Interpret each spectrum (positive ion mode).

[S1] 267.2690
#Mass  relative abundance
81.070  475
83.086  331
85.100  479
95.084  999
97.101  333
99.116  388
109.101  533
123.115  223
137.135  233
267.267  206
Ion C18H35O+, likely [M+H]+ of C18H34O; structure open. This scan alone may not settle the call. RT = 8.1 min.
Fragment ions: m/z 81.070 C6H9+ | m/z 83.086 C6H11+ | m/z 85.100 C6H13+ | m/z 97.101 C7H13+ | m/z 99.116 C7H15+ | m/z 109.101 C8H13+ | m/z 267.267 C18H35O+ precursor

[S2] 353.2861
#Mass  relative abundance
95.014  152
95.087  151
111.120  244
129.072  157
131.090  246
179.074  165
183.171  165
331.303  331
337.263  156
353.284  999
No confident match or formula. RT = 8.1 min

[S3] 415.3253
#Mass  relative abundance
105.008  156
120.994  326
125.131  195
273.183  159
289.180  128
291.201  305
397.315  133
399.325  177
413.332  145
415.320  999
Mass differences fit H2O to 397.315. RT = 8.1 min

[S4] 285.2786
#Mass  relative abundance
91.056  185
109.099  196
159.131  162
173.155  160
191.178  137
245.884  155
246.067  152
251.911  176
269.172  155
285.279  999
Composition C18H37O2+; not identified further. This scan alone may not settle the call. Some main peaks are unassigned, so the spectrum may be mixed. RT = 8.1 min

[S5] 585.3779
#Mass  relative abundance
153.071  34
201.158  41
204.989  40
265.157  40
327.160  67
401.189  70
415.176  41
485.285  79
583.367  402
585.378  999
Tentative composition C33H54NaO7+. This ion alone may not settle the call. RT = 8.1 min

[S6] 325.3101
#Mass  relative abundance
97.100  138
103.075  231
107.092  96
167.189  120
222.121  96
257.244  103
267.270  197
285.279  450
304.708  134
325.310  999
Tentative composition C21H41O2+. RT = 8.2 min

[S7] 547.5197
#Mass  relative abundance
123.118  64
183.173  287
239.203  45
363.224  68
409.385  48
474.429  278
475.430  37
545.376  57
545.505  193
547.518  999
Tentative composition C35H67N2O2+. This scan alone may not settle the call. RT = 8.2 min

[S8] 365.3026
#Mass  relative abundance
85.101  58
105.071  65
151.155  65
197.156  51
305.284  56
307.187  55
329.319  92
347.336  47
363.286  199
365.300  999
By mass alone: 105.071 C8H9+, 85.101 C6H13+. RT = 8.2 min

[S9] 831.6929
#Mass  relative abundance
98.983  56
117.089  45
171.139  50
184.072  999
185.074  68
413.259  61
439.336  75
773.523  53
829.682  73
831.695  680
Tentative composition C47H96N2O7P+. RT = 8.2 min.
Fragment ions: m/z 98.983 H4O4P+ | m/z 184.072 C5H15NO4P+ | m/z 831.695 C47H96N2O7P+ precursor

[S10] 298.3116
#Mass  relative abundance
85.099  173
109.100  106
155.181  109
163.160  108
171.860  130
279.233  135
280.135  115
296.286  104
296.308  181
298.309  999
Composition C19H40NO+; not identified further. This scan alone may not settle the call. RT = 8.2 min

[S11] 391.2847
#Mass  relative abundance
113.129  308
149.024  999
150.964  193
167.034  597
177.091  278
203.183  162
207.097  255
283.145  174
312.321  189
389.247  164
Ion C24H39O4+, likely [M+H]+ of C24H38O4; structure open. Some main peaks are unassigned, so the spectrum may be mixed. RT = 8.2 min

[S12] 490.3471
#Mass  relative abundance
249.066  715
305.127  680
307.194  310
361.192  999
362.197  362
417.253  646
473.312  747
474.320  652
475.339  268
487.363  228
Tentative composition C31H44N3O2+. This scan alone may not settle the call. RT = 8.2 min

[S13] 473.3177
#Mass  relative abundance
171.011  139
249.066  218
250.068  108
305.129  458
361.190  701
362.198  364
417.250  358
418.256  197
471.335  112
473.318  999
Ion C29H46O3P+, likely [M+H]+ of C29H45O3P; structure open. Likely class: Benzene and substituted derivatives. This scan alone may not settle the call. RT = 8.3 min.
Fragment ions: m/z 249.066 C13H14O3P+ | m/z 305.129 C17H22O3P+ | m/z 361.190 C21H30O3P+ | m/z 362.198 C21H31O3P+• | m/z 473.318 C29H46O3P+ precursor
Ranked candidates for C29H45O3P [M+H]+: CC(C)(C)c1ccc(OP(C)(=O)Oc2ccc(C(C)(C)C)cc2C(C)(C)C)c(C(C)(C)C)c1 (22%) | bis(2,4-ditert-butylphenyl) methyl phosphite, COP(Oc1ccc(C(C)(C)C)cc1C(C)(C)C)Oc1ccc(C(C)(C)C)cc1C(C)(C)C (12%) | Cc1cc(C(C)(C)C)c(OP(O)Oc2ccc(C(C)(C)C)cc2C(C)(C)C)c(C(C)(C)C)c1 (10%) | none of these (56%)

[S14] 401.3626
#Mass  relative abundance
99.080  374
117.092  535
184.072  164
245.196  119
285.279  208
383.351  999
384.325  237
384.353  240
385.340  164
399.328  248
Composition C24H49O4+; not identified further. RT = 8.3 min

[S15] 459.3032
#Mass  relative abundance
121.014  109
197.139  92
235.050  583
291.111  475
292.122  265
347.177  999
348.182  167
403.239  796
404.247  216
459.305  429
Tentatively bis(2,4-ditert-butylphenyl) hydrogen phosphite, CC(C)(C)c1ccc(OP(O)Oc2ccc(C(C)(C)C)cc2C(C)(C)C)c(C(C)(C)C)c1 (C28H43O3P, [M+H]+). Likely class: Benzene and substituted derivatives. RT = 8.3 min.
Fragment ions: m/z 235.050 C12H12O3P+ | m/z 292.122 C16H21O3P+• | m/z 347.177 C20H28O3P+ | m/z 403.239 C24H36O3P+ (loss of C4H8) | m/z 404.247 C24H37O3P+• | m/z 459.305 C28H44O3P+ precursor
Ranked candidates for C28H43O3P [M+H]+: bis(2,4-ditert-butylphenyl) hydrogen phosphite, CC(C)(C)c1ccc(OP(O)Oc2ccc(C(C)(C)C)cc2C(C)(C)C)c(C(C)(C)C)c1 (51%) | bis(2,6-ditert-butylphenyl) hydrogen phosphite, CC(C)(C)c1cccc(C(C)(C)C)c1OP(O)Oc1c(C(C)(C)C)cccc1C(C)(C)C (3%) | none of these (46%)

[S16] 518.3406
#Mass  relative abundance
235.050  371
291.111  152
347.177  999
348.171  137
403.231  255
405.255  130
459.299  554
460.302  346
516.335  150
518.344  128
Tentative composition C30H49NO4P+. This scan alone may not settle the call. RT = 8.3 min.
Fragment ions: m/z 347.177 C20H28O3P+ | m/z 348.171 C19H27NO3P+ | m/z 405.255 C24H38O3P+ | m/z 459.299 C28H44O3P+ (loss of C2H5NO) | m/z 518.344 C30H49NO4P+ precursor
Ranked candidates for C30H45O4P [M+NH4]+: CC(=O)OP(Oc1ccc(C(C)(C)C)cc1C(C)(C)C)Oc1ccc(C(C)(C)C)cc1C(C)(C)C (in silico) (12%) | none of these (88%)

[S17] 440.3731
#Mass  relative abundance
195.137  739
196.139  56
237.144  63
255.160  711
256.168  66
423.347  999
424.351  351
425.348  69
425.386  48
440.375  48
Ion C26H50NO4+, likely [M+NH4]+ of C26H46O4; structure open. RT = 8.3 min.
Fragment ions: m/z 195.137 C12H19O2+ | m/z 255.160 C14H23O4+ | m/z 423.347 C26H47O4+ (loss of NH3) | m/z 440.375 C26H50NO4+ precursor

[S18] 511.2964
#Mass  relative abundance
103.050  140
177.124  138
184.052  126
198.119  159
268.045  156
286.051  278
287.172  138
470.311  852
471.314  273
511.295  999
Tentative composition C29H45NaO4P+. This ion alone may not settle the call. RT = 8.3 min

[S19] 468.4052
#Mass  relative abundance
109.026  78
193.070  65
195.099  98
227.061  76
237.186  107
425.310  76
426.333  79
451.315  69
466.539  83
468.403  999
Tentative composition C28H54NO4+. This scan alone may not settle the call. RT = 8.4 min

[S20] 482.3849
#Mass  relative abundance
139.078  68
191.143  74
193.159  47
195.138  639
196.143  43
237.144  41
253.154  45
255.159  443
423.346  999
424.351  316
Tentative composition C28H52NO5+. RT = 8.4 min.
Fragment ions: m/z 191.143 C13H19O+ | m/z 193.159 C13H21O+ | m/z 195.138 C12H19O2+ | m/z 255.159 C14H23O4+ | m/z 423.346 C26H47O4+ (loss of C2H5NO)

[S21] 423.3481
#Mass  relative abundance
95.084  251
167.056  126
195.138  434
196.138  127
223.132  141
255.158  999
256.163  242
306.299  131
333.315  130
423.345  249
Tentative composition C26H47O4+. RT = 8.4 min.
Fragment ions: m/z 195.138 C12H19O2+ | m/z 223.132 C13H19O3+ | m/z 255.158 C14H23O4+ | m/z 333.315 C23H41O+ (loss of C3H6O3) | m/z 423.345 C26H47O4+ precursor

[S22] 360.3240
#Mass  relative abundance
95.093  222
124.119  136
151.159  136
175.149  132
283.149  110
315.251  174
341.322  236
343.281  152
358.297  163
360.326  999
Tentative composition C24H42NO+. This scan alone may not settle the call. RT = 8.4 min

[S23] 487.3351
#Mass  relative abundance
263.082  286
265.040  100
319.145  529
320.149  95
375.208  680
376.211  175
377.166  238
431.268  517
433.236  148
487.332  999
Ion C30H48O3P+, likely [M+H]+ of C30H47O3P; structure open. Likely class: Benzene and substituted derivatives. RT = 8.4 min.
Fragment ions: m/z 263.082 C14H16O3P+ | m/z 319.145 C18H24O3P+ | m/z 375.208 C22H32O3P+ | m/z 431.268 C26H40O3P+ (loss of C4H8) | m/z 487.332 C30H48O3P+ precursor
Ranked candidates for C30H47O3P [M+H]+: CCP(=O)(Oc1ccc(C(C)(C)C)cc1C(C)(C)C)Oc1ccc(C(C)(C)C)cc1C(C)(C)C (in silico) (13%) | bis(2,4-ditert-butylphenyl) ethyl phosphite, CCOP(Oc1ccc(C(C)(C)C)cc1C(C)(C)C)Oc1ccc(C(C)(C)C)cc1C(C)(C)C (6%) | bis(2,4-ditert-butyl-6-methylphenyl) hydrogen phosphite, Cc1cc(C(C)(C)C)cc(C(C)(C)C)c1OP(O)Oc1c(C)cc(C(C)(C)C)cc1C(C)(C)C (4%) | none of these (77%)

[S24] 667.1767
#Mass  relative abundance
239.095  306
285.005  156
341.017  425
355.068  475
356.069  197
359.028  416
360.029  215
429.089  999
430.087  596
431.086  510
Reads as siloxane background ion. RT = 8.4 min

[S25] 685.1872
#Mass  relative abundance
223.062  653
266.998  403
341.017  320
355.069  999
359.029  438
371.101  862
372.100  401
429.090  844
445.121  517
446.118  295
Reads as siloxane background ion. RT = 8.4 min

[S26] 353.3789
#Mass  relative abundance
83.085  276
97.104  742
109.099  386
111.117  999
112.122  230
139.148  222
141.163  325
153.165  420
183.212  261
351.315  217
Tentative composition C24H49O+. RT = 8.5 min

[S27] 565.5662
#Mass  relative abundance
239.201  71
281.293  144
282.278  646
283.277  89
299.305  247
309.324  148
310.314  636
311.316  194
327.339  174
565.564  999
Likely N-[2-(hexadecanoylamino)ethyl]octadecanamide, CCCCCCCCCCCCCCCCCC(=O)NCCNC(=O)CCCCCCCCCCCCCCC or a close isomer (C36H72N2O2, [M+H]+). RT = 8.5 min.
Fragment ions: m/z 239.201 C15H27O2+ | m/z 281.293 C18H37N2+ | m/z 282.278 C18H36NO+ | m/z 299.305 C18H39N2O+ | m/z 309.324 C20H41N2+ | m/z 327.339 C20H43N2O+ | m/z 565.564 C36H73N2O2+ precursor
Ranked candidates for C36H72N2O2 [M+H]+: N-[2-(hexadecanoylamino)ethyl]octadecanamide, CCCCCCCCCCCCCCCCCC(=O)NCCNC(=O)CCCCCCCCCCCCCCC (75%) | none of these (25%)

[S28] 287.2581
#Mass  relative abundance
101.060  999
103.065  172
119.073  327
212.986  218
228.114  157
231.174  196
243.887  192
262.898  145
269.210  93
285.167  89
Tentative composition C17H35O3+. Some main peaks are unassigned, so the spectrum may be mixed. RT = 8.5 min

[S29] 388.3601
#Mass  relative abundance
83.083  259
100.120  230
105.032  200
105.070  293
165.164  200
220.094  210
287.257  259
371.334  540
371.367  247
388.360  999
Mass differences fit NH3 to 371.334. By mass alone: 165.164 C12H21+, 105.070 C8H9+. RT = 8.5 min

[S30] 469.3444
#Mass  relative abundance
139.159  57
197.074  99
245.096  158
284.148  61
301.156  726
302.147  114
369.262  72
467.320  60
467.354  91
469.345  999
Ion C27H50O4P+, likely [M+H]+ of C27H49O4P; structure open. This scan alone may not settle the call. RT = 8.5 min.
Fragment ions: m/z 301.156 C15H26O4P+ | m/z 469.345 C27H50O4P+ precursor
Ranked candidates for C27H49O4P [M+H]+: CCCCCCCCCCCCOP(=O)(O)Cc1cc(C(C)(C)C)c(O)c(C(C)(C)C)c1 (33%) | 2,6-ditert-butyl-4-(dihexoxyphosphorylmethyl)phenol, CCCCCCOP(=O)(Cc1cc(C(C)(C)C)c(O)c(C(C)(C)C)c1)OCCCCCC (13%) | none of these (54%)

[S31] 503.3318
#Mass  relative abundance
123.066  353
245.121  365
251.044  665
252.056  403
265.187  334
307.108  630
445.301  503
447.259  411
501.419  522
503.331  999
Unassigned. RT = 8.5 min

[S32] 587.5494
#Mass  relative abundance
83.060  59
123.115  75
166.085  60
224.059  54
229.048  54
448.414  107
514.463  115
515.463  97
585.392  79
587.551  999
Composition C36H72N2NaO2+; not identified further. This ion alone may not settle the call. RT = 8.5 min

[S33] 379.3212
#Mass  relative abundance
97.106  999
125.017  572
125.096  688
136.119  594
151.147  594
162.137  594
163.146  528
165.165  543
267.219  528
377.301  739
Tentative composition C24H43O3+. Some main peaks are unassigned, so the spectrum may be mixed. RT = 8.5 min

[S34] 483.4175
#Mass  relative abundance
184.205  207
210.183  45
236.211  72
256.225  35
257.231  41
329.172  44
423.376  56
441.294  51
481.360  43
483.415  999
Unknown. RT = 8.5 min

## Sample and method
Sample origin: Homo sapiens
Mass spectrometer: maXis
Preparation in this study: Saliva extracted with methanol-water (4:1); reverse-phase C18 LC-MS/MS, positive electrospray ionisation, maXis QTOF; features processed with MZmine2 and GNPS.
Study design: Saliva from children with severe dental caries and caries-free children was profiled by untargeted LC-MS/MS to check whether small-molecule profiles differ with oral health status. The results were compared with biosynthetic gene clusters predicted from oral metagenomes.
Dentition stage: Primary
Extract: methanol-water (4:1)
Method: C18 reverse phase, ESI positive, maXis
Clinical group: healthy, caries free
Material: saliva
Data set: Children Saliva
Tags: Saliva Childhood Caries Health
